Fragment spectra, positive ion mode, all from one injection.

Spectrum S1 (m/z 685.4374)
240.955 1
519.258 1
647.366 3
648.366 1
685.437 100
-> Composition C42H63NaO4P+; not identified further. This ion alone may not settle the call. Elutes at 7.8 min.

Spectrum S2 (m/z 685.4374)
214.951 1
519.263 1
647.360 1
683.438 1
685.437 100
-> Composition C42H63NaO4P+; not identified further. This ion alone may not settle the call. Elutes at 7.9 min.

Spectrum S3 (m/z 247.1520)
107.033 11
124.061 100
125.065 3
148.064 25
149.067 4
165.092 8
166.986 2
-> Formula: undetermined. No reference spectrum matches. Elutes at 8.0 min.

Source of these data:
Source given for the study: Skin microbe isolates
Acquired on: impact HD
Study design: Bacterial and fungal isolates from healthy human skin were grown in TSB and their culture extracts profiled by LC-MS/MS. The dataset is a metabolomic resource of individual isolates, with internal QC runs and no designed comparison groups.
Extract: SPE HLB, 100% MeOH elution
Material: culture extract of skin isolate
Setting: human skin isolate
Medium: TSB
Project: Human Skin Microbiome Isolates
Accession: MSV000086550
